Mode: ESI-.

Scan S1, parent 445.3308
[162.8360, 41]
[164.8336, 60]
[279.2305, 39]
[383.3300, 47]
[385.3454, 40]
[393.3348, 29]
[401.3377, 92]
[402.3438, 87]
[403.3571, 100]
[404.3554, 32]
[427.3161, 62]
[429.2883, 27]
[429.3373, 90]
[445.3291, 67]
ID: Best ion formula, uncertain: C28H45O4-. A better scan would help confirm this. Some main peaks are unassigned, so the spectrum may be mixed. It comes off at 9.7 min. Energy setting: 33.

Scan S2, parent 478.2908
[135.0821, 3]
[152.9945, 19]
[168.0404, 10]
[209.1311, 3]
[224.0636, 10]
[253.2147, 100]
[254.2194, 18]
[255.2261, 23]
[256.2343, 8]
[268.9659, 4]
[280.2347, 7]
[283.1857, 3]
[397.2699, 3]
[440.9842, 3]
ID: Likely formula C23H46NO7P ([M-H]-, ion C23H45NO7P-). Likely class: Glycerophospholipids. It comes off at 8.5 min. Energy setting: 35.8.
Annotated peaks: 253.2147 C16H29O2-; 152.9945 C3H6O5P-
Chance of each structure for C23H46NO7P [M-H]-: CCCCCCC=CCCCCCCCC(=O)OCC(O)COP(=O)(O)OCCN(C)C (in silico) 13%; none of these 87%

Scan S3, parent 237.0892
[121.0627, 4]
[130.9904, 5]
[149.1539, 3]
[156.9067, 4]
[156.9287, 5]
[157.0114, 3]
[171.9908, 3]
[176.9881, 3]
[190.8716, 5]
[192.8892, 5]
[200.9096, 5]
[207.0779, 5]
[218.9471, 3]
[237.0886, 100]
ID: Neutral losses: CH2O to 207.0779. Formula: undetermined. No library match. It comes off at 7.6 min. Energy setting: 16.5.

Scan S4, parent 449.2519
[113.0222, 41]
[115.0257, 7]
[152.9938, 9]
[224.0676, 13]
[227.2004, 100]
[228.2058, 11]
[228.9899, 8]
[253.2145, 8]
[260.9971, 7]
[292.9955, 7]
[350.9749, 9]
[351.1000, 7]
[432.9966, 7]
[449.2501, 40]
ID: Best ion formula, uncertain: C25H37O7-. It comes off at 8.0 min. Energy setting: 33.
Annotated peaks: 449.2501 precursor; 253.2145 C16H29O2-; 227.2004 C14H27O2-; 224.0676 C11H12O5-•

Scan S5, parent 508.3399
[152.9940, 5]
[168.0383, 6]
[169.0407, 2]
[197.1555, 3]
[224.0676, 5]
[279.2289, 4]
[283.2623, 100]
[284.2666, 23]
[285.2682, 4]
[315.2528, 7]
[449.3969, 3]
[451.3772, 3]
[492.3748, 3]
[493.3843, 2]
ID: Best ion formula, uncertain: C25H51NO7P-. This ion alone may not settle the call. It comes off at 9.9 min. Energy setting: 38.2.
Annotated peaks: 315.2528 C18H35O4-; 283.2623 C18H35O2-; 224.0676 C7H15NO5P-; 152.9940 C3H6O5P-

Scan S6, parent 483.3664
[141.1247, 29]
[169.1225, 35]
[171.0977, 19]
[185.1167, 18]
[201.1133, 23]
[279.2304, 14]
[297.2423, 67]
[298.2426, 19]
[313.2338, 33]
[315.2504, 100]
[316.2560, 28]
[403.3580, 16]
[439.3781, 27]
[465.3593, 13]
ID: Best ion formula, uncertain: C28H51O6-. This ion alone may not settle the call. It comes off at 9.7 min. Energy setting: 36.
Annotated peaks: 439.3781 C27H51O4- (loss of CO2); 315.2504 C18H35O4-; 297.2423 C18H33O3-; 279.2304 C18H31O2-; 185.1167 C10H17O3-; 169.1225 C10H17O2-

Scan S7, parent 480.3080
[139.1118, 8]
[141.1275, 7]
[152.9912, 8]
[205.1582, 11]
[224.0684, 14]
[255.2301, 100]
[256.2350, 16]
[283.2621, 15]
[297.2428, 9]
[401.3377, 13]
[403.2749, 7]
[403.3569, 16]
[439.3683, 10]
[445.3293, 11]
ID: Likely formula C23H48NO7P ([M-H]-, ion C23H47NO7P-). A better scan would help confirm this. It comes off at 9.9 min. Energy setting: 36.
Annotated peaks: 297.2428 C18H33O3-; 283.2621 C18H35O2-; 255.2301 C16H31O2-; 224.0684 C7H15NO5P-; 205.1582 C14H21O-; 141.1275 C9H17O-; 139.1118 C9H15O-
Chance of each structure for C23H48NO7P [M-H]-: CCCCCCCCCCCCCCCC(=O)OCC(O)COP(=O)(O)OCCN(C)C 18%; CCCCCCCCCCCCCCCC(=O)OC(COCC)COP(=O)(O)OCCN 4%; none of these 78%

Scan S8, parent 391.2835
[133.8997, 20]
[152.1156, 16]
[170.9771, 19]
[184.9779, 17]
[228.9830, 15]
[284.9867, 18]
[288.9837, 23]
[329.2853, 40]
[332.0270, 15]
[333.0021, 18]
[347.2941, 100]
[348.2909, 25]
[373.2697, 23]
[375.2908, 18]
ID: Best ion formula, uncertain: C24H39O4-. Some main peaks are unassigned, so the spectrum may be mixed. It comes off at 9.2 min. Energy setting: 29.

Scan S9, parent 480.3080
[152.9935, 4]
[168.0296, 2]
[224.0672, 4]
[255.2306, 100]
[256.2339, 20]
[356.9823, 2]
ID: Likely formula C23H48NO7P ([M-H]-, ion C23H47NO7P-). Likely class: Glycerophospholipids. A better scan would help confirm this. It comes off at 8.6 min. Energy setting: 36.
Annotated peaks: 255.2306 C16H31O2-; 224.0672 C7H15NO5P-
Chance of each structure for C23H48NO7P [M-H]-: CCCCCCCCCCCCCCCC(=O)OCC(O)COP(=O)(O)OCCN(C)C 18%; CCCCCCCCCCCCCCCC(=O)OC(COCC)COP(=O)(O)OCCN 4%; none of these 78%

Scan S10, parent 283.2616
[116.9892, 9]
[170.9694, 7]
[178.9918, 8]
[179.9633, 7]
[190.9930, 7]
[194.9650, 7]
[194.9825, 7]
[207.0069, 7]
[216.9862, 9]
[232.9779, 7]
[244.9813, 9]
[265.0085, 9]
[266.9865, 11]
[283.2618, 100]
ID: Best ion formula, uncertain: C18H35O2-. It comes off at 9.6 min. Energy setting: 20.2.

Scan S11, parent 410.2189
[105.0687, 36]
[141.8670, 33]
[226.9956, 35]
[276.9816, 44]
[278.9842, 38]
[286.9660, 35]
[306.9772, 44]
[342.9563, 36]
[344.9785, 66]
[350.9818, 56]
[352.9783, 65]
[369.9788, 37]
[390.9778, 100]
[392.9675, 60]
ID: Formula: undetermined. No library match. It comes off at 8.0 min. Energy setting: 30.

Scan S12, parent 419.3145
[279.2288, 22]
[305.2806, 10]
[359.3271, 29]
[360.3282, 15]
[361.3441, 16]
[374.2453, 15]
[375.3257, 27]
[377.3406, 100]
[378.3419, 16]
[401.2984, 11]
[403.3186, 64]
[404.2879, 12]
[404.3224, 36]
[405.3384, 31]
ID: Best ion formula, uncertain: C26H43O4-. Some main peaks are unassigned, so the spectrum may be mixed. It comes off at 9.9 min. Energy setting: 31.

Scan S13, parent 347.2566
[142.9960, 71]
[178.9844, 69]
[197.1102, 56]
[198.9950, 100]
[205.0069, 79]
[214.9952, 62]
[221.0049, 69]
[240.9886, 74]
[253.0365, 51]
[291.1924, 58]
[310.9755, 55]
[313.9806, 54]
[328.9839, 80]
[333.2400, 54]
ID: Best ion formula, uncertain: C22H35O3-. Some main peaks are unassigned, so the spectrum may be mixed. It comes off at 9.1 min. Energy setting: 25.

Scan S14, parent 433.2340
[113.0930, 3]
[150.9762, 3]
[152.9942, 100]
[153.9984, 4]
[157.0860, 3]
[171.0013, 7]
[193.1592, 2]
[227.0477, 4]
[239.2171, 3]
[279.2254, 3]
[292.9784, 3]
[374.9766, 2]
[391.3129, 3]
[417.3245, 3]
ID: Tentatively the lipid LPA 18:2 (C21H39O7P, [M-H]-). It comes off at 9.2 min. Energy setting: 32.
Annotated peaks: 152.9942 C3H6O5P-

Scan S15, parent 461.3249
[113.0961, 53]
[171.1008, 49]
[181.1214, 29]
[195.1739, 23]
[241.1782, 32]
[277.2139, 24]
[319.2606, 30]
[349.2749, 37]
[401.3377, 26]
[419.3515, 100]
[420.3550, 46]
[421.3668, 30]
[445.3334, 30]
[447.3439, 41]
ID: Formula: undetermined. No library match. It comes off at 9.6 min. Energy setting: 34.

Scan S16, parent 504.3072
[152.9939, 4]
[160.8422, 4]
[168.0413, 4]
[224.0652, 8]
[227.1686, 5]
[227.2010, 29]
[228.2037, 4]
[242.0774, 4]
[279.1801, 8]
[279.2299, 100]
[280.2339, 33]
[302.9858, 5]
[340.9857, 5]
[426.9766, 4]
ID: Likely formula C25H48NO7P ([M-H]-, ion C25H47NO7P-). Likely class: Glycerophospholipids. A better scan would help confirm this. It comes off at 8.4 min. Energy setting: 38.
Annotated peaks: 279.2299 C18H31O2-; 227.2010 C14H27O2-; 168.0413 C4H11NO4P-
Chance of each structure for C25H48NO7P [M-H]-: CCCCCC=CCC=CCCCCCCCC(=O)OCC(O)COP(=O)(O)OCCN(C)C (in silico) 12%; CCCCCC=CCC=CCCCCCCCC(=O)OC(CO)COP(=O)(O)OCCN(C)C 12%; none of these 76%

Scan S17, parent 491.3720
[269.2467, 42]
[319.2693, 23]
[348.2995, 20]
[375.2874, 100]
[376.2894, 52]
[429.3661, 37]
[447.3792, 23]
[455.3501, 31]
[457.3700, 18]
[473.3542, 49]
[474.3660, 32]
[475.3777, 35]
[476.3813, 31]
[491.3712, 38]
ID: Best ion formula, uncertain: C30H51O5-. It comes off at 9.7 min. Energy setting: 37.

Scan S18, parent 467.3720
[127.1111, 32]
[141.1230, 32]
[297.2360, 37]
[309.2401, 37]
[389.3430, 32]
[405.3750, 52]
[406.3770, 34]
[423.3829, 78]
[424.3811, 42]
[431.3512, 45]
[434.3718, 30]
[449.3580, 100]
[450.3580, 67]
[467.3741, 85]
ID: Neutral losses: 2 H2O to 431.3512, CO2 to 423.3829. Formula: undetermined. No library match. It comes off at 9.7 min. Energy setting: 35.

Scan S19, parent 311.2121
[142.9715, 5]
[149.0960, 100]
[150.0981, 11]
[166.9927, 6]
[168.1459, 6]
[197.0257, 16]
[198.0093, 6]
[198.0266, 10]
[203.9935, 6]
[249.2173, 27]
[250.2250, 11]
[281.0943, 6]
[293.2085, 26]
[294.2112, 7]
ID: Candidate ion formulas, none certain: C20H27N2O- (19% of fragment height). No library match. It comes off at 8.2 min. Energy setting: 22.

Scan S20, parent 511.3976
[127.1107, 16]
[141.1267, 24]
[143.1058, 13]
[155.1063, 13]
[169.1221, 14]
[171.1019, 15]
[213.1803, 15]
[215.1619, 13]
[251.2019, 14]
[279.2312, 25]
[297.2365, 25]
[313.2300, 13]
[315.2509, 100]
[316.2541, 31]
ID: Best ion formula, uncertain: C30H55O6-. It comes off at 9.9 min. Energy setting: 38.
Annotated peaks: 315.2509 C18H35O4-; 279.2312 C18H31O2-; 171.1019 C9H15O3-; 169.1221 C10H17O2-; 155.1063 C9H15O2-; 143.1058 C8H15O2-; 141.1267 C9H17O-

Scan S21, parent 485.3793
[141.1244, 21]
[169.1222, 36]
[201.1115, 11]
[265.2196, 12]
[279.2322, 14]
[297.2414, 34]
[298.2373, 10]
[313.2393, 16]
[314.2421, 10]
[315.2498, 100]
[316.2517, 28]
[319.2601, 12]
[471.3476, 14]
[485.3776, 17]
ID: Best ion formula, uncertain: C28H53O6-. This ion alone may not settle the call. It comes off at 9.8 min. Energy setting: 36.
Annotated peaks: 485.3776 precursor; 315.2498 C18H35O4-; 297.2414 C18H33O3-; 279.2322 C18H31O2-; 201.1115 C10H17O4-; 169.1222 C10H17O2-

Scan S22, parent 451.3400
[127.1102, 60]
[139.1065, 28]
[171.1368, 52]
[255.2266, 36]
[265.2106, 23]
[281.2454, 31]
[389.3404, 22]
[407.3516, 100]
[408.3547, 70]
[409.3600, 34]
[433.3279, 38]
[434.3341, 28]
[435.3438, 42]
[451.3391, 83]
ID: Ion formula C27H47O5-; adduct and structure open. It comes off at 9.6 min. Energy setting: 34.

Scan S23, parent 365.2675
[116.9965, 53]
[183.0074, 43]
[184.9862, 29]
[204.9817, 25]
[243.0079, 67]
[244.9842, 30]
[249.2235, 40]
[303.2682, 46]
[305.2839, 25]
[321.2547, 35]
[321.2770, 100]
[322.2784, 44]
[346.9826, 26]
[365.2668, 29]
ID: Best ion formula, uncertain: C22H37O4-. Some main peaks are unassigned, so the spectrum may be mixed. It comes off at 9.2 min. Energy setting: 27.

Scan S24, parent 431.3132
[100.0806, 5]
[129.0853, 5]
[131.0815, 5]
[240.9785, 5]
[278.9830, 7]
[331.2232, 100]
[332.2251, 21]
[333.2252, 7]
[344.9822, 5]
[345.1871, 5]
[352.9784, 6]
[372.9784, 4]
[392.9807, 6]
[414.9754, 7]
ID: Best ion formula, uncertain: C27H43O4-. It comes off at 8.4 min. Energy setting: 32.
Annotated peaks: 331.2232 C21H31O3-

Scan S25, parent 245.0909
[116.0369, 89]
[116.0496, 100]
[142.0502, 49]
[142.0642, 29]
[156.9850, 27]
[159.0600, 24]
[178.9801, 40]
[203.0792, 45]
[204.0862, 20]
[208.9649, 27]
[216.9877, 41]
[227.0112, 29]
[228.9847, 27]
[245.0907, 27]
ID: Best ion formula, uncertain: C13H13N2O3-. Some main peaks are unassigned, so the spectrum may be mixed. It comes off at 7.1 min. Energy setting: 17.

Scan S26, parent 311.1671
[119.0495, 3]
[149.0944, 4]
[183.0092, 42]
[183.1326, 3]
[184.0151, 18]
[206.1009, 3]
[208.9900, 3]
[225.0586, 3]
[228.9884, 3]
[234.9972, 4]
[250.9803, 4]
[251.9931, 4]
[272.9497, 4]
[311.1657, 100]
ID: Likely formula C17H28O3S ([M-H]-, ion C17H27O3S-). It comes off at 9.0 min. Energy setting: 22.

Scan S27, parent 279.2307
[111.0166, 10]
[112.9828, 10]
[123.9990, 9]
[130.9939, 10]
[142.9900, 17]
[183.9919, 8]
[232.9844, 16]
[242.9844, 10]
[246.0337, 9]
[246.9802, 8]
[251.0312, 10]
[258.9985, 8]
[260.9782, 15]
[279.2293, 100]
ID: Best ion formula, uncertain: C18H31O2-. It comes off at 9.1 min. Energy setting: 20.

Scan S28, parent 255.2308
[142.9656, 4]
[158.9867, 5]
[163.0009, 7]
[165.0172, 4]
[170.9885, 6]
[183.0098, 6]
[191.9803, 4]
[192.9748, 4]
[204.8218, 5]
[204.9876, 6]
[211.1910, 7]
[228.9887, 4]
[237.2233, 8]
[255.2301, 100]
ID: Best ion formula, uncertain: C16H31O2-. It comes off at 9.2 min. Energy setting: 18.

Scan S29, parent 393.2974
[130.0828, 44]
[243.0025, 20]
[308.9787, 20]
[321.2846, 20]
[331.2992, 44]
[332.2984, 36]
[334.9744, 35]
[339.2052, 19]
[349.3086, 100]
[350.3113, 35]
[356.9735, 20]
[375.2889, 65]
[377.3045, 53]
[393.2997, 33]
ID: Best ion formula, uncertain: C24H41O4-. Some main peaks are unassigned, so the spectrum may be mixed. It comes off at 9.5 min. Energy setting: 29.

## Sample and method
Species: Homo sapiens
Mass spectrometer: Agilent 6550 QTOF
Method: RPLC negative mode
Material: follicular fluid
Run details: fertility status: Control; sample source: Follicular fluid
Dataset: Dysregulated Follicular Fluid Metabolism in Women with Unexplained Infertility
